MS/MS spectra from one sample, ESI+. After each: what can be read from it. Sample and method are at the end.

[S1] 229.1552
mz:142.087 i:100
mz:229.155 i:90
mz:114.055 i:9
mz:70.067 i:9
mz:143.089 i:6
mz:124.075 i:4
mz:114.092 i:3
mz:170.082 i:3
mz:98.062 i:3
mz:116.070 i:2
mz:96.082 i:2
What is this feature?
[M]+ of C11H21N2O3; best candidate, uncertain: Tmap, CC(C(=O)N1CCCC1C(=O)[O-])[N+](C)(C)C. Retention 0.4 min.
Peak assignments: 229.155 = C11H21N2O3+ (precursor); 142.087 = C7H12NO2+ loss of C4H9NO; 114.055 = C5H8NO2+ loss of C6H13NO
Ranked candidates: Tmap, CC(C(=O)N1CCCC1C(=O)[O-])[N+](C)(C)C as [M]+ 0.69; C[N+](C)(C)CCC(=O)N1CCCC1C(=O)O as [M]+ (in silico) 0.03; other 0.28

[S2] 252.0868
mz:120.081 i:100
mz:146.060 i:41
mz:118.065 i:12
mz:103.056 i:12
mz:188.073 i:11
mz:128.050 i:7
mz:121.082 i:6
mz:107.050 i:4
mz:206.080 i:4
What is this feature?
[M+H]+ of C12H13NO5; best candidate, uncertain: n-carboxyacetyl-d-phenylalanine, O=C(O)CC(=O)NC(Cc1ccccc1)C(=O)O. Retention 3.2 min.
Peak assignments: 188.073 = C11H10NO2+ loss of CH2O2 + H2O; 146.060 = C9H8NO+ loss of C3H6O4; 128.050 = C9H6N+ loss of C3H8O5; 120.081 = C8H10N+ loss of C4H4O5; 118.065 = C8H8N+ loss of C4H6O5
Ranked candidates for C12H13NO5 [M+H]+: n-carboxyacetyl-d-phenylalanine, O=C(O)CC(=O)NC(Cc1ccccc1)C(=O)O 0.52; other 0.48

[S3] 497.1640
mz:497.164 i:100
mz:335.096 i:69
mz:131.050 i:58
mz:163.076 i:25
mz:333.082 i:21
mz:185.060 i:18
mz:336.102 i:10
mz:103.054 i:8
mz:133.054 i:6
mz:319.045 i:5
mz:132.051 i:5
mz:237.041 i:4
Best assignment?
C21H30NaO12+; most likely C21H30O12 as [M+Na]+. No structure assigned. Retention 3.3 min.
Peak assignments: 497.164 = C21H30NaO12+ (precursor); 335.096 = C11H20NaO10+ loss of C10H10O2; 319.045 = C13H12NaO8+ loss of C8H18O4; 237.041 = C11H9O6+; 185.060 = C12H9O2+; 163.076 = C10H11O2+; 131.050 = C9H7O+; 103.054 = C8H7+
Ranked candidates for C21H30O12 [M+Na]+: COc1cc(C=CCOC2OC(COC3OCC(O)(CO)C3O)C(O)C(O)C2O)ccc1O 0.14; other 0.86

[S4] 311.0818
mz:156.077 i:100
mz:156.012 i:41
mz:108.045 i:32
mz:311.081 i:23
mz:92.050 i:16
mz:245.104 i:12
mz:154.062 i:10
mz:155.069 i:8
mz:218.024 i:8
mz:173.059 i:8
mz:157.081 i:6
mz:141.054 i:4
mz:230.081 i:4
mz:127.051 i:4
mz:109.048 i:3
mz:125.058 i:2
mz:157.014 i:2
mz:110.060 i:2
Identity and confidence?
Likely Sulfadimethoxine, COc1cc(NS(=O)(=O)c2ccc(N)cc2)nc(OC)n1 (C12H14N4O4S, [M+H]+). Retention 4.4 min.
Peak assignments: 311.081 = C12H15N4O4S+ (precursor); 245.104 = C12H13N4O2+ loss of H2O2S; 218.024 = C6H8N3O4S+ (*S(=O)(=O)Nc1cc(OC)nc(OC)n1); 156.077 = C6H10N3O2+ (*Nc1cc(OC)nc(OC)n1); 156.012 = C6H6NO2S+ (*S(=O)(=O)c1ccc(N)cc1); 154.062 = C6H8N3O2+ (*Nc1cc(OC)nc(OC)n1); 108.045 = C6H6NO+; 92.050 = C6H6N+ (*c1ccc(N)cc1)
Ranked candidates for C12H14N4O4S [M+H]+: Sulfadimethoxine, COc1cc(NS(=O)(=O)c2ccc(N)cc2)nc(OC)n1 0.79; sulphamoprine, COc1cc(OC)nc(NS(=O)(=O)c2ccc(N)cc2)n1 0.09; Sulfadoxine, COc1ncnc(NS(=O)(=O)c2ccc(N)cc2)c1OC 0.05; other 0.07

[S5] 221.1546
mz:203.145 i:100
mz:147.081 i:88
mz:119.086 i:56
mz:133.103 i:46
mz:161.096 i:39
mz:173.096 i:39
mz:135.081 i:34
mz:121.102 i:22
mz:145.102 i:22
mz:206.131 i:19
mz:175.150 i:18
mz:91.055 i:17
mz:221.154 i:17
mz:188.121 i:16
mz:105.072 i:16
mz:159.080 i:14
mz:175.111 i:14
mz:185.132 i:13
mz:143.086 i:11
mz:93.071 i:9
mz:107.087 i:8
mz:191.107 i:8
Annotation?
C14H21O2+; most likely C14H20O2 as [M+H]+. No structure assigned. Retention 5.1 min.
Peak assignments: 221.154 = C14H21O2+ (precursor); 206.131 = C13H18O2+•; 203.145 = C14H19O+ loss of H2O; 191.107 = C12H15O2+ loss of C2H6; 188.121 = C13H16O+•; 175.150 = C13H19+ loss of CH2O2; 173.096 = C12H13O+ loss of C2H8O; 161.096 = C11H13O+ loss of C3H8O; 147.081 = C10H11O+ loss of C4H10O; 145.102 = C11H13+ loss of C3H8O2; 143.086 = C11H11+ loss of C3H10O2; 135.081 = C9H11O+ loss of C5H10O; 121.102 = C9H13+ loss of C5H8O2; 119.086 = C9H11+ loss of C5H10O2; 107.087 = C8H11+ loss of C6H10O2; 93.071 = C7H9+ loss of C7H12O2; 91.055 = C7H7+ loss of C7H14O2
Ranked candidates for C14H20O2 [M+H]+: CC=C1CC2(C)C(=C(C)C1=O)CCCC2O 0.20; 2,2,5,7,8-pentamethyl-4,8a-dihydro-3H-chromen-6-one, CC1=C(C)C2OC(C)(C)CCC2=C(C)C1=O 0.06; other 0.74

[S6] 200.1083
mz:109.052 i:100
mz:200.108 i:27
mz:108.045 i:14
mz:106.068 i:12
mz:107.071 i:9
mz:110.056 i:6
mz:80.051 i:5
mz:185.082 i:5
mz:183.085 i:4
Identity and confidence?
C13H14NO+; most likely C13H13NO as [M+H]+. No structure assigned. Class: Benzene and substituted derivatives. A better scan would help confirm this. Retention 5.6 min.
Peak assignments: 200.108 = C13H14NO+ (precursor); 109.052 = C6H7NO+•; 108.045 = C6H6NO+ loss of C7H8

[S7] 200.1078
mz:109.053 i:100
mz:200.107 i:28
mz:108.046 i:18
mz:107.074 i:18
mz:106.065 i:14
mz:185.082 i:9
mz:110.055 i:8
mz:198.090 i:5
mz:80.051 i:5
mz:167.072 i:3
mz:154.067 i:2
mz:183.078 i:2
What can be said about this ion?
[M+H]+ of C13H13NO; a weak lead is 3-(4-methylanilino)phenol, Cc1ccc(Nc2cccc(O)c2)cc1 or something close to it. Retention 5.6 min.
Peak assignments: 200.107 = C13H14NO+ (precursor); 109.053 = C6H7NO+•; 107.074 = C7H9N+•; 106.065 = C7H8N+ loss of C6H6O; 80.051 = C5H6N+ loss of C8H8O

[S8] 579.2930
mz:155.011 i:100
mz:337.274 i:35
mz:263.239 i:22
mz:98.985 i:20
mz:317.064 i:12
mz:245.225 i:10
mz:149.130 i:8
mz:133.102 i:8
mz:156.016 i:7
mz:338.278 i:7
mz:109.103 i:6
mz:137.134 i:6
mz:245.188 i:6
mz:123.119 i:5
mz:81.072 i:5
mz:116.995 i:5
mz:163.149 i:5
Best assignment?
Tentative composition C27H48O11P+. Class: Glycerophospholipids. Retention 6.6 min.
Peak assignments: 337.274 = C21H37O3+; 317.064 = C9H18O10P+; 263.239 = C18H31O+; 163.149 = C12H19+; 155.011 = C3H8O5P+; 137.134 = C10H17+; 133.102 = C10H13+; 109.103 = C8H13+; 98.985 = H4O4P+

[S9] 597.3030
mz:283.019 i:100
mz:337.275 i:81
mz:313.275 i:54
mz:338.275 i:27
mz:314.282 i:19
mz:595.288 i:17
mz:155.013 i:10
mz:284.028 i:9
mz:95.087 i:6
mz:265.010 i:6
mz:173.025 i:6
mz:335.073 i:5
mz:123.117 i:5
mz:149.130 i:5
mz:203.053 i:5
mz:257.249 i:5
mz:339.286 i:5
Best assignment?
Composition C27H50O12P+; not identified further. Retention 6.6 min.
Peak assignments: 337.275 = C21H37O3+; 335.073 = C9H20O11P+; 313.275 = C19H37O3+; 257.249 = C16H33O2+; 123.117 = C9H15+; 95.087 = C7H11+

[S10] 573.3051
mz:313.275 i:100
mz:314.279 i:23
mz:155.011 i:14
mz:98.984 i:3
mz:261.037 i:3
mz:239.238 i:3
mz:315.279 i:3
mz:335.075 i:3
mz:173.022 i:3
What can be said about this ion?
Likely the lipid LPI 16:0 (C25H49O12P, [M+H]+). Retention 6.8 min.
Peak assignments: 313.275 = C19H37O3+; 155.011 = C3H8O5P+

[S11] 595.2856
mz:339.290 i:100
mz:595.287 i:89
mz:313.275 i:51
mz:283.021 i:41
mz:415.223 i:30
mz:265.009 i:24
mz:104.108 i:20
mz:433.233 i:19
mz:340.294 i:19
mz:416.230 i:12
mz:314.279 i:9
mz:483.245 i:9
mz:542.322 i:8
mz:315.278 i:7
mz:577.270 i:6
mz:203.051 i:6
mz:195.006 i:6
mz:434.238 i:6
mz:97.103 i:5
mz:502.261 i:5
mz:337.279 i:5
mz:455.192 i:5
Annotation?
Tentatively the lipid LPI 16:0 (C25H49O12P, [M+Na]+). Retention 6.8 min.
Peak assignments: 595.287 = C25H49NaO12P+ (precursor); 433.233 = C19H39NaO7P+ loss of C6H10O5; 415.223 = C19H37NaO6P+ loss of C6H12O6; 313.275 = C19H37O3+; 283.021 = C6H13NaO9P+; 265.009 = C6H11NaO8P+; 97.103 = C7H13+

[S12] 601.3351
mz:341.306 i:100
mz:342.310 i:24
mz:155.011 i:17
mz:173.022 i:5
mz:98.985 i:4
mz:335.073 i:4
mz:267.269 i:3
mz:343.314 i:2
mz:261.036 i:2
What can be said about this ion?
Likely the lipid LPI 18:0 (C27H53O12P, [M+H]+). Retention 7.4 min.
Peak assignments: 341.306 = C21H41O3+; 173.022 = C3H10O6P+; 155.011 = C3H8O5P+

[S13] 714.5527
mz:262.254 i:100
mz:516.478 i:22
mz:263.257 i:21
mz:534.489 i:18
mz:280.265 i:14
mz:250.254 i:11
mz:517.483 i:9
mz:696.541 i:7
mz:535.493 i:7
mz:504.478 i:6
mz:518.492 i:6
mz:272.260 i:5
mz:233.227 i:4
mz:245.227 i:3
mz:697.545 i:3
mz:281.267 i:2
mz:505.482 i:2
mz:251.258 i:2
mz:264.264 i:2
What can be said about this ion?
Tentatively the lipid HexCer 34:2;O3 (C40H75NO9, [M+H]+). Retention 9.9 min.
Peak assignments: 696.541 = C40H74NO8+ loss of H2O; 534.489 = C34H64NO3+ loss of C6H12O6; 518.492 = C34H64NO2+ loss of C6H12O7; 516.478 = C34H62NO2+ loss of C6H14O7; 504.478 = C33H62NO2+; 280.265 = C18H34NO+; 272.260 = C16H34NO2+; 262.254 = C18H32N+; 250.254 = C17H32N+

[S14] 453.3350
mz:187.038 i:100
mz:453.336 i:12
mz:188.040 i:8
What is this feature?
Tentative composition C28H46NaO3+. Another ion of the same compound would help confirm this. Retention 10.7 min.
Peak assignments: 453.336 = C28H46NaO3+ (precursor); 187.038 = C9H8NaO3+

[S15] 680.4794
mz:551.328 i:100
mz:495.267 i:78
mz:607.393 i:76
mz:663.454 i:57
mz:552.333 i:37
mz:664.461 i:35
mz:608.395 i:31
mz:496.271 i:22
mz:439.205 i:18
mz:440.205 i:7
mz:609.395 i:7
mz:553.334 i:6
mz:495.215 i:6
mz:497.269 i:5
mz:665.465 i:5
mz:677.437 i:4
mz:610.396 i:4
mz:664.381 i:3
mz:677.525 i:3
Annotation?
Likely Tris(2,4-di-tert-butylphenyl)phosphate, CC(C)(C)c1ccc(OP(=O)(Oc2ccc(C(C)(C)C)cc2C(C)(C)C)Oc2ccc(C(C)(C)C)cc2C(C)(C)C)c(C(C)(C)C)c1 (C42H63O4P, [M+NH4]+). Retention 11.8 min.
Peak assignments: 664.461 = C42H65O4P+•; 663.454 = C42H64O4P+ loss of NH3; 607.393 = C38H56O4P+ loss of C4H11N; 551.328 = C34H48O4P+ loss of C8H19N; 495.267 = C30H40O4P+ loss of C12H27N; 439.205 = C26H32O4P+
Ranked candidates for C42H63O4P [M+NH4]+: Tris(2,4-di-tert-butylphenyl)phosphate, CC(C)(C)c1ccc(OP(=O)(Oc2ccc(C(C)(C)C)cc2C(C)(C)C)Oc2ccc(C(C)(C)C)cc2C(C)(C)C)c(C(C)(C)C)c1 0.75; other 0.25

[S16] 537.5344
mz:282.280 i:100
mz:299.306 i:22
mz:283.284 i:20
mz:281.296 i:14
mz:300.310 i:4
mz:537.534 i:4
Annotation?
[M+H]+ of C34H68N2O2; a weak lead is N-[2-(hexadecanoylamino)ethyl]hexadecanamide, CCCCCCCCCCCCCCCC(=O)NCCNC(=O)CCCCCCCCCCCCCCC or something close to it. Class: Fatty Acyls. Retention 12.0 min.
Peak assignments: 537.534 = C34H69N2O2+ (precursor); 299.306 = C18H39N2O+; 282.280 = C18H36NO+; 281.296 = C18H37N2+
Ranked candidates for C34H68N2O2 [M+H]+: N-[2-(hexadecanoylamino)ethyl]hexadecanamide, CCCCCCCCCCCCCCCC(=O)NCCNC(=O)CCCCCCCCCCCCCCC 0.68; other 0.32

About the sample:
Source given for the study: food metagenome
MS platform: maXis
Preparation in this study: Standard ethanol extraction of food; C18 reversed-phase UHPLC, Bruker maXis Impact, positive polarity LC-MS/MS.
Material: Cashew_nuts_roasted_assume_salted
Extract: ethanol
Method: C18 RP-UHPLC, maXis Impact, positive LC-MS/MS
Study: GFOP - Food - Plate13 complex
Keywords: Global FoodOmics, GFOP, food, complex foods, metabolome, microbiome
Repository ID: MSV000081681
